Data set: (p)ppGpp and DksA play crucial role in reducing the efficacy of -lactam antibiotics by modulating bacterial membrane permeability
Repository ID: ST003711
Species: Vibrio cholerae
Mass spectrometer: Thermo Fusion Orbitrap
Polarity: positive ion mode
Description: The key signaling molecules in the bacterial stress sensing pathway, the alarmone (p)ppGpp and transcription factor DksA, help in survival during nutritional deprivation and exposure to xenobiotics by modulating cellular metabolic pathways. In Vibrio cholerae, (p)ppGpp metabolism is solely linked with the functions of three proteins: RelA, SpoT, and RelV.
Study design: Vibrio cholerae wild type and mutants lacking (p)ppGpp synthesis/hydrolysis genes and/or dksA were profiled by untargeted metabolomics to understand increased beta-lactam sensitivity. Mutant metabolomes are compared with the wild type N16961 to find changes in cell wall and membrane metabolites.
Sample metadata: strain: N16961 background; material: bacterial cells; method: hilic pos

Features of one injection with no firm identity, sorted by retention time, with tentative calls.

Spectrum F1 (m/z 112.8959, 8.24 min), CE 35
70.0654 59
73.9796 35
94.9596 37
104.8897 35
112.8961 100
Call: Likely inorganic or metal-containing ion.

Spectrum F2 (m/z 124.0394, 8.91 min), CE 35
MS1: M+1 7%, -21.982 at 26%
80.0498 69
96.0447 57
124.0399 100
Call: Tentatively nicotinic acid, O=C(O)c1cccnc1 or a related isomer (C6H5NO2, [M+H]+). Likely class: Pyridines and derivatives.
Structure candidates for C6H5NO2 [M+H]+, most likely first: nicotinic acid, O=C(O)c1cccnc1 38%; Isonicotinic acid, O=C(O)c1ccncc1 10%; none of these 52%
Peak assignments: 80.0498 C5H6N+ (loss of CO2); 96.0447 C5H6NO+ (loss of CO); 124.0399 precursor

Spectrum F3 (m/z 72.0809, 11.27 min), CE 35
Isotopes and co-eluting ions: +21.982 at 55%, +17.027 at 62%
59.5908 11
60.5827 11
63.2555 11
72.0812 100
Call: Tentative composition C4H10N+. This ion alone may not settle the call.

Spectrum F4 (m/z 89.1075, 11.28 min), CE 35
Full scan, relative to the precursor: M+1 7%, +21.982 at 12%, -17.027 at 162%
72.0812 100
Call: C4H13N2+; most likely C4H12N2 as [M+H]+. No structure assigned. Likely class: Organonitrogen compounds.
Structure candidates for C4H12N2 [M+H]+, most likely first: Putrescine, NCCCCN 37%; 1,1-Dimethylethylenediamine, CN(C)CCN 5%; N-Ethylethylenediamine, CCNCCN 4%; none of these 54%
Peak assignments: 72.0812 C4H10N+ (loss of NH3)

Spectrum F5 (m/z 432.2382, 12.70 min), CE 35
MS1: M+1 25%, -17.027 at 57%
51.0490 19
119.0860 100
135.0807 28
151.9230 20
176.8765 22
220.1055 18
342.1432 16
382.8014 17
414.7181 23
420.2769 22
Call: Tentative composition C24H34NO6+. Some main peaks are unassigned, so the spectrum may be mixed.

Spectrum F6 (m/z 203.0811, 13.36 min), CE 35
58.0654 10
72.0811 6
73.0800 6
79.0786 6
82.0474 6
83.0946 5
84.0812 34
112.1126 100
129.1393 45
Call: No confident formula. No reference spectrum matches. The spectrum may be mixed.

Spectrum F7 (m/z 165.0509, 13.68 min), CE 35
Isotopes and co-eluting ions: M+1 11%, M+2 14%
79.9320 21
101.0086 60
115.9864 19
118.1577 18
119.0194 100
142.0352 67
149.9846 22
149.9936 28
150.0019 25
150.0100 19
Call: Reads as magnesium adduct ion (MgC6H9N2O2+).

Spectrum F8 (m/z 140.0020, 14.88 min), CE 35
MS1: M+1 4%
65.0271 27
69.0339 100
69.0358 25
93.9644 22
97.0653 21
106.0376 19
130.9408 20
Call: No confident formula. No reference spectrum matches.

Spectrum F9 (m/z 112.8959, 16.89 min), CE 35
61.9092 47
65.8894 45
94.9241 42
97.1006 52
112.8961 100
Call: Likely inorganic or metal-containing ion.

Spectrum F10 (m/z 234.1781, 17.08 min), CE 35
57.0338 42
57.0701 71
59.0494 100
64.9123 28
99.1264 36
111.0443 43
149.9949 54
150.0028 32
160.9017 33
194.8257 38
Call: The ion is C12H25O4+. The selected precursor is its M+1 isotope peak. The spectrum may be mixed.

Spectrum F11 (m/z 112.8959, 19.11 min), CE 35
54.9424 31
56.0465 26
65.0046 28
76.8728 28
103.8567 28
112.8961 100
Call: Likely inorganic or metal-containing ion.

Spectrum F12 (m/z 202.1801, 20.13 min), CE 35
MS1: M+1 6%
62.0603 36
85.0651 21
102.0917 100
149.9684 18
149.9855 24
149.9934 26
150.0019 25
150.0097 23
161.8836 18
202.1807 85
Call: [M+H]+ of C11H23NO2, probably 4-Hydroxy-1-(2-hydroxyethyl)-2,2,6,6-tetramethylpiperidine, CC1(C)CC(O)CC(C)(C)N1CCO.

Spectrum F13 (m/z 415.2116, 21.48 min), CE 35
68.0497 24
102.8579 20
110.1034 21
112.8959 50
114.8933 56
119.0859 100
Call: No confident formula. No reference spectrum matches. The spectrum may be mixed.

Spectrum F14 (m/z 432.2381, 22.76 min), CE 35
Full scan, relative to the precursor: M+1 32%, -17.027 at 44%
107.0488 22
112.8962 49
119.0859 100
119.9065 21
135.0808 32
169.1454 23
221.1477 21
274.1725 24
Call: Tentative composition C24H34NO6+.
Peak assignments: 107.0488 C7H7O+; 119.0859 C9H11+; 135.0808 C9H11O+; 274.1725 C21H22+•
